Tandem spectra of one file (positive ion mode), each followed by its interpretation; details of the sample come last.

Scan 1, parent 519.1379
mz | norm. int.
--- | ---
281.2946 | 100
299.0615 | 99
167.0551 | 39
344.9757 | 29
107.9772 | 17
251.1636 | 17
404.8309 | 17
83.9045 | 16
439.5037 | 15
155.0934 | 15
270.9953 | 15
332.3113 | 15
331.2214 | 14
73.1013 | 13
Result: Reads as siloxane background ion. A better scan would help confirm this. RT = 10.8 min

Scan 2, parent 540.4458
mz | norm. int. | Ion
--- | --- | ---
89.0591 | 100 | 
133.0854 | 90 | 
177.1114 | 22 | 
71.0850 | 19 | C5H11+
85.1006 | 18 | C6H13+
87.0435 | 15 | C4H7O2+
107.0696 | 9 | C4H11O3+
57.0695 | 9 | C4H9+
117.0905 | 6 | C6H13O2+
327.1998 | 5 | C14H31O8+
97.1006 | 5 | C7H13+
73.0642 | 5 | C4H9O+
130.0858 | 5 | 
111.1163 | 4 | C8H15+
151.0958 | 4 | 
239.1477 | 4 | 
99.1163 | 3 | 
83.0850 | 3 | 
Result: [M+NH4]+ of C28H58O8; a weak lead is CCCCCCCCCCCCCCOCCOCCOCCOCCOCCOCCOCCO or something close to it. Class: Organooxygen compounds. RT = 10.8 min.
Candidates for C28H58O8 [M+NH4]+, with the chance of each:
CCCCCCCCCCCCCCOCCOCCOCCOCCOCCOCCOCCO 0.54
other 0.46

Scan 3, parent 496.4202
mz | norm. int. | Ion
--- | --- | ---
87.0435 | 100 | C4H7O2+
89.0591 | 42 | 
133.0855 | 40 | 
88.0468 | 22 | 
85.1007 | 15 | C6H13+
71.0853 | 12 | C5H11+
177.1117 | 10 | 
283.1747 | 7 | C12H27O7+
107.0703 | 6 | C4H11O3+
89.0482 | 6 | 
384.1472 | 6 | 
440.2103 | 6 | 
57.0700 | 5 | C4H9+
263.7276 | 5 | 
378.7507 | 4 | 
298.8179 | 3 | 
366.3538 | 3 | 
447.9273 | 3 | 
Result: Ion C26H58NO7+, likely [M+NH4]+ of C26H54O7; structure open. Class: Organooxygen compounds. RT = 10.9 min.
Candidates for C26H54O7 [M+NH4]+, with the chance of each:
3,6,9,12,15,18-Hexaoxadotriacontan-1-ol, CCCCCCCCCCCCCCOCCOCCOCCOCCOCCOCCO 0.40
other 0.60

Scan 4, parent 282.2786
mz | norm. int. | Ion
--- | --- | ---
282.2783 | 100 | precursor
247.2415 | 38 | C18H31+ loss of H2O + NH3
265.2519 | 30 | C18H33O+ loss of NH3
97.1007 | 16 | C7H13+
135.1164 | 14 | C10H15+
114.0909 | 13 | C6H12NO+
83.0851 | 13 | C6H11+
149.1321 | 13 | C11H17+
111.1164 | 12 | C8H15+
128.1066 | 10 | C7H14NO+
121.1007 | 9 | C9H13+
95.0851 | 9 | C7H11+
109.1007 | 8 | C8H13+
163.1478 | 8 | 
142.1222 | 7 | C8H16NO+
100.0753 | 7 | C5H10NO+
111.0800 | 6 | C7H11O+
69.0705 | 6 | C5H9+
Result: A weak lead: FA 18:1 amide, C18H35NO, [M+H]+. RT = 10.7 min

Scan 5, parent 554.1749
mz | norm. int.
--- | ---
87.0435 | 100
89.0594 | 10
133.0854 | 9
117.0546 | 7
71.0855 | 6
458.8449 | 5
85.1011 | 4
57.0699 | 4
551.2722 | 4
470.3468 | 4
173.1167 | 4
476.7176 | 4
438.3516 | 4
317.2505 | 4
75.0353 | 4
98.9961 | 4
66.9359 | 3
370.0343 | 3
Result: By mass alone: 133.0854 C6H13O3+, 117.0546 C5H9O3+, 89.0594 C4H9O2+, 87.0435 C4H7O2+, 71.0855 C5H11+. RT = 10.8 min

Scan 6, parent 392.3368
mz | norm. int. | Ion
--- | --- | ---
87.0435 | 100 | C4H7O2+
392.3326 | 19 | precursor
85.1008 | 5 | C6H13+
71.0852 | 5 | C5H11+
57.0701 | 3 | 
151.0965 | 2 | 
252.0500 | 2 | 
378.3592 | 1 | 
133.0858 | 1 | 
100.1324 | 1 | 
Result: [M+NH4]+ of C21H42O5; a weak lead is 2-[2-(2-tridecoxyethoxy)ethoxy]ethyl acetate, CCCCCCCCCCCCCOCCOCCOCCOC(C)=O or something close to it. RT = 10.8 min.
Candidates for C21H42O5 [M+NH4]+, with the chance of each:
2-[2-(2-tridecoxyethoxy)ethoxy]ethyl acetate, CCCCCCCCCCCCCOCCOCCOCCOC(C)=O 0.65
other 0.35

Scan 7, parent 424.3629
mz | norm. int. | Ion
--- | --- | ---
89.0592 | 100 | 
133.0855 | 86 | 
239.1485 | 24 | C10H23O6+
71.0852 | 17 | C5H11+
177.1117 | 15 | 
85.1007 | 15 | C6H13+
57.0696 | 10 | C4H9+
151.0960 | 10 | C6H15O4+
107.0699 | 8 | C4H11O3+
195.1222 | 7 | C8H19O5+
130.0856 | 6 | 
97.1004 | 6 | C7H13+
407.3357 | 5 | C22H47O6+ loss of NH3
257.2473 | 4 | 
169.1944 | 4 | C12H25+
73.0645 | 3 | 
117.0906 | 3 | 
99.1163 | 3 | 
Result: [M+NH4]+ of C22H46O6; a weak lead is Laureth-5, CCCCCCCCCCCCOCCOCCOCCOCCOCCO or something close to it. Class: Organooxygen compounds. RT = 11.0 min.
Candidates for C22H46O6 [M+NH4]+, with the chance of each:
Laureth-5, CCCCCCCCCCCCOCCOCCOCCOCCOCCO 0.59
other 0.41

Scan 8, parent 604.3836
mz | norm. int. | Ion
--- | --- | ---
263.1635 | 100 | C16H23O3+ from *CCOC(=O)CCc1cc(C)c(O)c(C(C)(C)C)c1
177.1269 | 98 | C12H17O+ from *Cc1cc(C)c(O)c(C(C)(C)C)c1
207.1010 | 86 | C12H15O3+
87.0436 | 24 | C4H7O2+
163.0749 | 17 | C10H11O2+
219.1374 | 11 | C14H19O2+ from *C(=O)CCc1cc(C)c(O)c(C(C)(C)C)c1
121.0642 | 7 | C8H9O+
95.0850 | 2 | 
109.1008 | 1 | 
81.0695 | 1 | 
97.1008 | 1 | 
121.1006 | 1 | 
Result: [M+NH4]+ of C34H50O8, probably Cc1cc(CCC(=O)OCCOCCOCCOC(=O)CCc2cc(C)c(O)c(C(C)(C)C)c2)cc(C(C)(C)C)c1O. Class: Benzene and substituted derivatives. RT = 11.0 min.
Candidates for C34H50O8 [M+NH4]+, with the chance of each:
Cc1cc(CCC(=O)OCCOCCOCCOC(=O)CCc2cc(C)c(O)c(C(C)(C)C)c2)cc(C(C)(C)C)c1O 0.84
other 0.16

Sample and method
Mass spectrometer: Q Exactive
Run type: blank
Study: Refractory Dissolved Organic Matter Project - Lab
Keywords: dissolved organic matter
